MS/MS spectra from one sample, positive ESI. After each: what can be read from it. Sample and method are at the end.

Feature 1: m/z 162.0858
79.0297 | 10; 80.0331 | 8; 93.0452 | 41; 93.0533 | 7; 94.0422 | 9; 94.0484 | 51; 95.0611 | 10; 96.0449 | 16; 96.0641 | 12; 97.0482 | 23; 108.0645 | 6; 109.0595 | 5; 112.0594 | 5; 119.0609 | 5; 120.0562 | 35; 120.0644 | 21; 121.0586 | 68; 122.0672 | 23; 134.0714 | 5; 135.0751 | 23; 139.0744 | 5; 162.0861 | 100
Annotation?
Ion formula C8H9N4+; adduct and structure open. What was isolated is the M+1 isotope of that ion. RT 12 s.

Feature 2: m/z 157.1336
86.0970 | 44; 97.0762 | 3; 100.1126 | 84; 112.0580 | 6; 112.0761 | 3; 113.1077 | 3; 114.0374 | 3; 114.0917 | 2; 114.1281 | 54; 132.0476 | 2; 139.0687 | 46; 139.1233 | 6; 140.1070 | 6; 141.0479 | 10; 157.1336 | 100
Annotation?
C8H17N2O+; most likely C8H16N2O as [M+H]+. No structure assigned. (p = 0.73). RT 20 s.
Peak formulas, by exact mass: 157.1336 C8H17N2O+ (precursor) | 140.1070 C8H14NO+ | 139.1233 C8H15N2+ | 114.1281 C7H16N+ | 100.1126 C6H14N+ | 86.0970 C5H12N+

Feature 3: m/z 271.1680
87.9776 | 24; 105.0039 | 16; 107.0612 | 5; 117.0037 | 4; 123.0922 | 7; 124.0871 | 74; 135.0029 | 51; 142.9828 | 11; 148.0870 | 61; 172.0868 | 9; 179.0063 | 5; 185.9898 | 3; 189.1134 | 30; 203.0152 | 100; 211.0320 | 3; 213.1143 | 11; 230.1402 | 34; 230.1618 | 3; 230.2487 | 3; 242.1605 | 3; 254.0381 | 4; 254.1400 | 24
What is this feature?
Best ion formula, uncertain: C14H19N6+. RT 41 s.

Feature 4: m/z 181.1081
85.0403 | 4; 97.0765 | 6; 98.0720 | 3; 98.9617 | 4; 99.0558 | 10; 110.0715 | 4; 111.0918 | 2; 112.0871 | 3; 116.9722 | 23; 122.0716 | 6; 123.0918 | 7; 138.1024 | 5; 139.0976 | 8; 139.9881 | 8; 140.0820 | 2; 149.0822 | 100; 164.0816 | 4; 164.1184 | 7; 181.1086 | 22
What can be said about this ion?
C8H13N4O+; most likely C8H12N4O as [M+H]+. No structure assigned. (p = 0.77). RT 51 s.
Peak formulas, by exact mass: 181.1086 C8H13N4O+ (precursor) | 149.0822 C7H9N4+ | 139.0976 C6H11N4+ | 138.1024 C7H12N3+ | 123.0918 C7H11N2+ | 122.0716 C6H8N3+ | 99.0558 C4H7N2O+ | 97.0765 C5H9N2+ | 85.0403 C3H5N2O+

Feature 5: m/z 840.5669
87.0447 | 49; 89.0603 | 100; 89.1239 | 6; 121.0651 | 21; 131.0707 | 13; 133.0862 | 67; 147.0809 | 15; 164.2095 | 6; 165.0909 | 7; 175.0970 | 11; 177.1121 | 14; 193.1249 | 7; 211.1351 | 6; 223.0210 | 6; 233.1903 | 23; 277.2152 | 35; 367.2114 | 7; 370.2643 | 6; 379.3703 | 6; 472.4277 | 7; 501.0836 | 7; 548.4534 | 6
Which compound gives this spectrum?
C42H82NO15+; most likely C42H78O15 as [M+NH4]+. No structure assigned. (p = 0.71). RT 52 s.
Peak formulas, by exact mass: 548.4534 C30H62NO7+ | 233.1903 C16H25O+ | 177.1121 C8H17O4+ | 175.0970 C8H15O4+ | 165.0909 C10H13O2+ | 147.0809 C10H11O+ | 133.0862 C6H13O3+ | 131.0707 C6H11O3+ | 121.0651 C8H9O+ | 89.0603 C4H9O2+ | 87.0447 C4H7O2+
Ranked candidates for C42H78O15 [M+NH4]+: Triton X-100.14, CC(C)(C)CC(C)(C)c1ccc(OCCOCCOCCOCCOCCOCCOCCOCCOCCOCCOCCOCCOCCOCCO)cc1 (30%) | CCCCCCCCc1ccc(OCCOCCOCCOCCOCCOCCOCCOCCOCCOCCOCCOCCOCCOCCO)cc1 (15%) | other (55%)

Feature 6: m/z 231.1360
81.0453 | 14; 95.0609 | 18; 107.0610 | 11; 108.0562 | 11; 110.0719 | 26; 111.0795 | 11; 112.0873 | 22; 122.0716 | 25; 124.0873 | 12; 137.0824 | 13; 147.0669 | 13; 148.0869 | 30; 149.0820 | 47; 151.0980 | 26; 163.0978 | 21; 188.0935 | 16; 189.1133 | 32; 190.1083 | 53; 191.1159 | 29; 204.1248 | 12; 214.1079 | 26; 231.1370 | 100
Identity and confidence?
Best ion formula, uncertain: C11H15N6+. This ion alone may not settle the call. (p = 0.76). RT 59 s.
Peak formulas, by exact mass: 231.1370 C11H15N6+ (precursor) | 204.1248 C10H14N5+ | 189.1133 C10H13N4+ | 188.0935 C9H10N5+ | 163.0978 C8H11N4+ | 151.0980 C7H11N4+ | 149.0820 C7H9N4+ | 148.0869 C8H10N3+ | 147.0669 C7H7N4+ | 137.0824 C6H9N4+ | 124.0873 C6H10N3+ | 122.0716 C6H8N3+ | 112.0873 C5H10N3+ | 110.0719 C5H8N3+ | 108.0562 C5H6N3+ | 107.0610 C6H7N2+ | 95.0609 C5H7N2+ | 81.0453 C4H5N2+

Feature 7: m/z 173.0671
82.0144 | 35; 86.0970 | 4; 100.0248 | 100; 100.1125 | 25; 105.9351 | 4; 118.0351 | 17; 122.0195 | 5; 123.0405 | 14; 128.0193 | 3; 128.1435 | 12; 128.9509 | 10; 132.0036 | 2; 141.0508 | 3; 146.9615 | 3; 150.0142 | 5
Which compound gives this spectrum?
No annotation. RT 65 s.

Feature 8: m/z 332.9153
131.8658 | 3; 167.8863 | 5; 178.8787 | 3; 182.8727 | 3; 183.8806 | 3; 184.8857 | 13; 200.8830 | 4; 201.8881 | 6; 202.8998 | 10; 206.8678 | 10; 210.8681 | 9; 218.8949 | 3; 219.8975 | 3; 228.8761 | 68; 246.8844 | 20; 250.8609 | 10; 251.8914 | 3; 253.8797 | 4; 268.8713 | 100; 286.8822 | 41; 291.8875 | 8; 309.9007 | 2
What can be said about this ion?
Likely inorganic or metal-containing ion. (p = 0.80). RT 67 s.

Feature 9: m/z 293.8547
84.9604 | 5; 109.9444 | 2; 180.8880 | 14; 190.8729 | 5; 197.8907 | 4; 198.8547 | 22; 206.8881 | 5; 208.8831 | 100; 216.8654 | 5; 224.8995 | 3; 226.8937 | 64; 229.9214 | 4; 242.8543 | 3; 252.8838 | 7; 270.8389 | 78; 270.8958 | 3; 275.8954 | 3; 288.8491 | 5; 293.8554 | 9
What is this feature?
Likely inorganic or metal-containing ion. (p = 0.80). RT 73 s.

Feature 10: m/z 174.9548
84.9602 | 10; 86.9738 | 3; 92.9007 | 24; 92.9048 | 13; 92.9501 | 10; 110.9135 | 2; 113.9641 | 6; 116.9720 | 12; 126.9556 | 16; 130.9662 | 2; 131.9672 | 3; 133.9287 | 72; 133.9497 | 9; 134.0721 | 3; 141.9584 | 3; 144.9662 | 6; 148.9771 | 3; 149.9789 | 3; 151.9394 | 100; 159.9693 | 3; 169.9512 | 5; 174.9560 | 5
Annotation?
Likely inorganic or metal-containing ion. (p = 0.80). RT 74 s.

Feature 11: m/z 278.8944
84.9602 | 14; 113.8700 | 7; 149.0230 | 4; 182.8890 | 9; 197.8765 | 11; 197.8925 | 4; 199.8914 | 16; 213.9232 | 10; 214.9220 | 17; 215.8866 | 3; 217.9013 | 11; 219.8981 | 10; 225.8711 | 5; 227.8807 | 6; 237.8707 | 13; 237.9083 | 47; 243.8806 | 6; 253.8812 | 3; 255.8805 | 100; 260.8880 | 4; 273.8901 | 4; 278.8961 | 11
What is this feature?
Likely inorganic or metal-containing ion. (p = 0.80). RT 76 s.

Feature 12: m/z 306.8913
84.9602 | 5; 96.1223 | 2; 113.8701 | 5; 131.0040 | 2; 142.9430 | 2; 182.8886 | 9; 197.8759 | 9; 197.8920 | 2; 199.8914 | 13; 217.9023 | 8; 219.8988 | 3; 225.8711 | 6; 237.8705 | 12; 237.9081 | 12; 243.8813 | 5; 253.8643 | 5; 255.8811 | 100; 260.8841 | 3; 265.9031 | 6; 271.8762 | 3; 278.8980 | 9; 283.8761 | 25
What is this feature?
Likely inorganic or metal-containing ion. (p = 0.80). RT 80 s.

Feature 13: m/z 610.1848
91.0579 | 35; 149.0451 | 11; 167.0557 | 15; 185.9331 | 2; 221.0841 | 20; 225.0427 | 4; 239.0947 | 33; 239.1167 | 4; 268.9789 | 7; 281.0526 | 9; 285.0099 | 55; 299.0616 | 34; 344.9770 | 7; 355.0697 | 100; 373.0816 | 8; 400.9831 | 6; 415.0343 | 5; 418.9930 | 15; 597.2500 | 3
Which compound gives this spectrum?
Likely siloxane background ion. (p = 0.95). RT 694 s.

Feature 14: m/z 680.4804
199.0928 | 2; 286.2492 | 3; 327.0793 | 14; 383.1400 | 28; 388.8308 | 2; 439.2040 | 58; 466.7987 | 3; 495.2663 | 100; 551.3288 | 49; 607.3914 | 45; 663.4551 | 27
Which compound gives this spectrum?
[M+NH4]+ of C42H63O4P, probably Tris(2,4-di-tert-butylphenyl)phosphate, CC(C)(C)c1ccc(OP(=O)(Oc2ccc(C(C)(C)C)cc2C(C)(C)C)Oc2ccc(C(C)(C)C)cc2C(C)(C)C)c(C(C)(C)C)c1. Likely class: Organic phosphoric acids and derivatives. (p = 0.84). RT 842 s.
Peak formulas, by exact mass: 663.4551 C42H64O4P+ | 607.3914 C38H56O4P+ | 551.3288 C34H48O4P+ | 495.2663 C30H40O4P+ | 439.2040 C26H32O4P+ | 327.0793 C18H16O4P+
Ranked candidates for C42H63O4P [M+NH4]+: Tris(2,4-di-tert-butylphenyl)phosphate, CC(C)(C)c1ccc(OP(=O)(Oc2ccc(C(C)(C)C)cc2C(C)(C)C)Oc2ccc(C(C)(C)C)cc2C(C)(C)C)c(C(C)(C)C)c1 (84%) | other (16%)

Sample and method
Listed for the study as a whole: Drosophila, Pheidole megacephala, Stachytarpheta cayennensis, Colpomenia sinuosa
Instrument: Q Exactive
Extract: methanol-water (7:3)
Method: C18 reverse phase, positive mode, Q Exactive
Latitude and longitude as deposited: 21.63 N, 158.04 W
Data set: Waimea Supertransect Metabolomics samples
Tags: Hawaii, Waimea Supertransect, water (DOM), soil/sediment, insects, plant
